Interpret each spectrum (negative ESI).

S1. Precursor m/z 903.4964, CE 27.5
    71.0125|21
    73.0282|4
    83.0490|4
    85.0281|5
    87.0076|5
    89.0232|15
    101.0232|15
    113.0234|9
    125.0233|6
    127.1117|4
    161.0447|4
    179.0553|6 C6H11O6-
    201.1127|87 C10H17O4-
    209.1178|100 C12H17O3-
    210.1218|5
    227.1284|12 C12H19O4-
    235.0819|8 C9H15O7-
    277.2173|60 C18H29O2-
    305.0881|5 C12H17O9-
    379.1244|8 C15H23O11-
    397.1353|52 C15H25O12-
    415.1457|14 C15H27O13-
Interpretation: Tentative composition C45H75O18-.

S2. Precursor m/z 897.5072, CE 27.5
    71.0126|100
    75.0075|16
    85.0283|9
    87.0077|8
    89.0233|22
    101.0233|18
    113.0234|14
    125.0233|8
    171.1019|51 C9H15O3-
    199.0969|11 C10H15O4-
    201.1127|11 C10H17O4-
    207.1019|14 C12H15O3-
    221.1175|14 C13H17O3-
    225.1129|11 C12H17O4-
    239.1284|10 C13H19O4-
    255.2327|65 C16H31O2-
    277.2169|12 C18H29O2-
    397.1348|47 C15H25O12-
    415.1445|10
    723.4272|9
    861.4847|7 C43H73O17- (loss of 2 H2O)
    897.5042|15 C43H77O19- (precursor)
Interpretation: Likely formula C43H78O19 ([M-H]-, ion C43H77O19-).

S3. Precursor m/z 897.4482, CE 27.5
    71.0125|18
    72.9918|11
    83.0128|4
    87.0075|10
    99.0073|8
    112.9869|19
    115.0025|17
    124.9870|4
    142.9978|34 C5H3O5-
    173.0086|7 C6H5O6-
    174.0163|33 C6H6O6-•
    175.0240|28 C6H7O6-
    183.1388|5 C11H19O2-
    211.1335|100 C12H19O3-
    223.1334|8 C13H19O3-
    235.0821|7 C9H15O7-
    253.0927|13 C9H17O8-
    263.1292|5 C15H19O4-
    293.2122|51 C18H29O3-
    447.2243|13 C21H35O10-
    779.4261|5
    819.4160|7 C43H63O15- (loss of C2H6O3)
Interpretation: Tentative composition C45H69O18-.

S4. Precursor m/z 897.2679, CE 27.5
    151.0029|6
    178.9980|6
    214.0276|4
    242.0214|4
    259.0235|3
    270.0180|5
    271.0249|26
    287.0199|15
    300.0264|4
    316.0226|99 C15H8O8-•
    317.0289|21
    433.1711|9 C19H29O11-
    463.0887|100 C21H19O12-
    464.0918|8
Interpretation: Tentative composition C40H49O23-.

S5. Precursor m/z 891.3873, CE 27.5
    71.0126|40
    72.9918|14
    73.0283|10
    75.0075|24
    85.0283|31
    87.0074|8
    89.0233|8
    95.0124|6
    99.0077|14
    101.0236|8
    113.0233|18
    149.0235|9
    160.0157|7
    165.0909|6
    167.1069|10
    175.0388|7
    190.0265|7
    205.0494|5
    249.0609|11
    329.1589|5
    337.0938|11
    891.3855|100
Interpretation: No confident match or formula.

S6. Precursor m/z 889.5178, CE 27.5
    71.0126|17
    80.9640|3
    83.0490|4
    85.0282|5
    87.0075|4
    89.0232|13
    101.0233|12
    113.0235|8
    119.0339|4
    125.0238|6 C6H5O3-
    163.1123|4 C11H15O-
    179.0551|4
    209.1178|100 C12H17O3-
    210.1211|6
    227.1287|11 C12H19O4-
    235.0823|6 C9H15O7-
    281.2486|59 C18H33O2-
    282.2527|5
    379.1234|6
    397.1350|41 C15H25O12-
    415.1443|9
    889.5051|5
Interpretation: Tentative composition C45H77O17-.

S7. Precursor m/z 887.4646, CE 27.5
    71.0126|19
    85.0282|4
    87.0076|4
    89.0232|10
    96.9591|8
    101.0234|10
    113.0234|4
    116.9276|12
    125.0236|3 C6H5O3-
    151.1120|9 C10H15O-
    169.1228|56 C10H17O2-
    170.1266|4
    195.1386|4 C12H19O2-
    209.1161|3
    211.1339|4 C12H19O3-
    213.1131|9 C11H17O4-
    221.0669|3 C8H13O7-
    293.2129|12 C18H29O3-
    309.2059|3
    397.1368|6
    611.2551|5 C26H43O16-
    887.4666|100 C44H71O18- (precursor)
Interpretation: Tentative composition C44H71O18-.

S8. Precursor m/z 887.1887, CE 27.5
    93.0333|12
    137.0235|5
    151.0030|4
    155.0340|3
    173.0448|66 C7H9O5-
    191.0554|6 C7H11O6-
    233.0663|100 C9H13O7-
    234.0700|4
    271.0246|15
    287.0200|8
    316.0225|39 C15H8O8-•
    317.0290|10
    319.0813|3
    379.1035|22 C18H19O9-
    463.0884|53 C21H19O12-
    464.0915|6
Interpretation: Tentative composition C40H39O23-.

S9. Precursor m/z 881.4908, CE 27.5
    69.0332|4
    71.0126|21
    85.0283|5
    87.0075|5
    89.0232|18
    101.0232|16
    113.0233|9
    119.0342|5 C4H7O4-
    125.0233|8
    179.0553|6 C6H11O6-
    195.1384|10 C12H19O2-
    205.1226|10 C13H17O2-
    223.1336|100 C13H19O3-
    224.1369|6
    235.0817|6 C9H15O7-
    277.2173|53 C18H29O2-
    379.1245|6 C15H23O11-
    397.1350|43 C15H25O12-
    415.1455|11 C15H27O13-
    603.2650|5 C28H43O14-
    621.2767|7 C28H45O15-
    881.5002|5 C46H73O16- (precursor)
Interpretation: Tentative composition C46H73O16-.

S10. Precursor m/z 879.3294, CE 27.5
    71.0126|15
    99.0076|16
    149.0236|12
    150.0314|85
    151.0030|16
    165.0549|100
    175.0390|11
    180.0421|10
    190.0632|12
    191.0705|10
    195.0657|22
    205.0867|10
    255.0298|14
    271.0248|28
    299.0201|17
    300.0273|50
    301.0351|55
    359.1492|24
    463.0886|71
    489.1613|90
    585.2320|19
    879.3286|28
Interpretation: Small ions: 150.0314 C6H4N3O2-.

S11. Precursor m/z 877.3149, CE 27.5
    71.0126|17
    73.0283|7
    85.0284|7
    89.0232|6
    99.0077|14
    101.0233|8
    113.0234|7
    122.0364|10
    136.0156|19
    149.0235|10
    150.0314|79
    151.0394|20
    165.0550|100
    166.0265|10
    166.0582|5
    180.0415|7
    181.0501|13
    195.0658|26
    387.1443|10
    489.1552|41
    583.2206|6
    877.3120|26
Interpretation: Small ions: 150.0314 C6H4N3O2-, 122.0364 C5H4N3O-.

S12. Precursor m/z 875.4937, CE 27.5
    61.9870|10
    71.0125|9
    85.0284|7
    88.9867|6
    116.9278|13
    161.0448|5 C6H9O5-
    171.1022|13 C9H15O3-
    211.1337|6 C12H19O3-
    230.1994|9
    253.0926|43 C9H17O8-
    291.1965|6 C18H27O3-
    293.2125|94 C18H29O3-
    309.2094|6
    327.2174|100 C18H31O5-
    328.2205|9
    351.0791|5
    533.9103|5
    545.2914|7
    563.3077|20 C27H47O12-
    603.4244|12
    839.5229|9
    875.4951|30 C45H76ClO14- (precursor)
Interpretation: Tentative composition C45H76ClO14-.

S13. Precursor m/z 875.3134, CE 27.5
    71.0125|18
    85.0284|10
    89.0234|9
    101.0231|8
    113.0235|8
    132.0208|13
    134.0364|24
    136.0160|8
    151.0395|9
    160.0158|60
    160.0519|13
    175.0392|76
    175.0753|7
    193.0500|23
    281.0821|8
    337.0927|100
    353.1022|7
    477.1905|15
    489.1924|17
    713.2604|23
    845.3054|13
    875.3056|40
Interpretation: Losses from the precursor: CH2O to 845.3054, C6H10O5 to 713.2604.

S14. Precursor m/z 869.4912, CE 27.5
    61.9870|8
    71.0125|16
    83.0489|7
    89.0230|7
    96.9590|13
    97.0284|8
    101.0232|9
    125.0960|10
    153.0912|24
    171.1019|54 C9H15O3-
    185.1174|11
    197.1175|18 C11H17O3-
    209.1178|85 C12H17O3-
    211.1330|7
    253.0923|17 C9H17O8-
    289.1807|22 C18H25O3-
    307.1915|100 C18H27O4-
    309.2073|19 C18H29O4-
    325.2020|50 C18H29O5-
    327.2179|7 C18H31O5-
    543.2819|21 C27H43O11-
    851.4809|10 C45H71O15- (loss of H2O)
Interpretation: Tentative composition C45H73O16-.

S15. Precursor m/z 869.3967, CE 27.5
    71.0125|9
    80.9640|8
    105.0180|10
    145.0132|8
    209.1175|12 C12H17O3-
    211.1338|18 C12H19O3-
    214.0259|8
    241.0141|46
    242.0214|18
    243.0293|7 C13H7O5-
    245.0091|32
    270.0172|63
    271.0245|44
    277.2171|17 C18H29O2-
    298.0116|31
    299.0197|100
    300.0244|9
    397.1363|9 C15H25O12-
    445.0798|15
    723.3391|66 C40H51O12-
    724.3437|13
    869.3877|28 C46H61O16- (precursor)
Interpretation: Tentative composition C46H61O16-.

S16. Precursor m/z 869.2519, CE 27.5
    71.0126|14
    117.0335|34
    119.0492|100
    134.0364|13
    145.0286|88 C9H5O2-
    160.0158|25
    163.0393|74 C9H7O3-
    175.0034|9
    175.0392|30
    176.0107|6
    177.0551|6 C10H9O3-
    190.0264|24 C10H6O4-•
    191.0345|8 C10H7O4-
    193.0500|12 C10H9O4-
    205.0502|33 C11H9O4-
    209.1178|9 C12H17O3-
    223.0611|7 C11H11O5-
    337.0926|25 C16H17O8-
    353.0873|7 C16H17O9-
    367.1033|28 C17H19O9-
    501.1401|46 C25H25O11-
    531.1508|59 C26H27O12-
Interpretation: Ion formula C42H45O20-; adduct and structure open.

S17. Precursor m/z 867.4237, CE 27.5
    71.0126|28
    73.0281|4
    83.0126|4
    83.0489|8
    85.0283|10
    87.0073|6
    89.0231|22
    101.0233|16
    113.0234|9
    125.0230|4
    163.1120|6 C11H15O-
    165.1276|10 C11H17O-
    179.0554|4
    183.1383|60 C11H19O2-
    209.1178|91 C12H17O3-
    211.1337|16 C12H19O3-
    212.1364|5
    227.1282|12 C12H19O4-
    397.1361|10 C15H25O12-
    835.3970|100 C39H63O19- (loss of CH4O)
    836.4015|21
    867.4246|11 C40H67O20- (precursor)
Interpretation: Likely formula C40H68O20 ([M-H]-, ion C40H67O20-).

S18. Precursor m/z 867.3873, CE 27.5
    71.0126|23
    85.0282|12
    87.0075|9
    89.0232|13
    96.9590|9
    101.0233|15
    113.0233|10
    134.0365|16 C8H6O2-•
    193.0501|16 C10H9O4-
    201.1128|73 C10H17O4-
    209.1179|100 C12H17O3-
    211.1336|70 C12H19O3-
    213.1494|15 C12H21O3-
    227.1288|12 C12H19O4-
    235.0814|7
    241.1445|34 C13H21O4-
    253.0930|17 C9H17O8-
    447.2244|10 C21H35O10-
    643.3347|8 C32H51O13-
    651.3371|7 C34H51O12-
    661.3472|8
    669.3487|14 C34H53O13-
Interpretation: Tentative composition C39H63O21-.

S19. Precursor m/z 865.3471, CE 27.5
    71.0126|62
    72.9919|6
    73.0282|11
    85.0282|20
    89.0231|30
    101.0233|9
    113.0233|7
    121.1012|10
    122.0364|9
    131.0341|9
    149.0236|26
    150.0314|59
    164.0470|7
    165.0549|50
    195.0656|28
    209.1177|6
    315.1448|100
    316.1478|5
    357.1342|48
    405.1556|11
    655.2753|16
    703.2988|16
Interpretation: Small ions: 150.0314 C6H4N3O2-, 122.0364 C5H4N3O-.

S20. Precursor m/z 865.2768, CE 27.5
    71.0124|5
    151.0031|12
    163.0030|3
    178.9984|5
    243.0297|6 C13H7O5-
    255.0297|15
    271.0249|27
    300.0274|58 C15H8O7-•
    301.0350|50 C15H9O7-
    302.0370|4
    447.0931|100 C21H19O11-
    448.0970|8
Interpretation: Tentative composition C40H49O21-.

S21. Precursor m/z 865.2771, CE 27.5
    151.0026|11
    178.9979|6
    243.0296|4
    255.0302|15
    271.0250|27
    300.0278|66 C15H8O7-•
    301.0352|48 C15H9O7-
    302.0393|3
    447.0934|100 C21H19O11-
    448.0972|9
Interpretation: Tentative composition C40H49O21-.

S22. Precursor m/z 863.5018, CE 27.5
    71.0126|18
    83.0491|5
    85.0283|4
    87.0076|5
    89.0232|14
    101.0233|13
    113.0233|8
    119.0340|4
    125.0234|6
    161.0449|4
    163.1120|5
    179.0554|4 C6H11O6-
    209.1178|100 C12H17O3-
    210.1213|6
    227.1283|12 C12H19O4-
    235.0819|5 C9H15O7-
    255.2328|54 C16H31O2-
    256.2367|5
    379.1246|9 C15H23O11-
    397.1350|41 C15H25O12-
    398.1385|4
    415.1459|8 C15H27O13-
Interpretation: Tentative composition C43H75O17-.

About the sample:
Source given for the study: Albizia julibrissin
MS platform: Q Exactive
Dataset: Reference metabolome of Albizia julibrissin, several tissues, redundant spectra removed
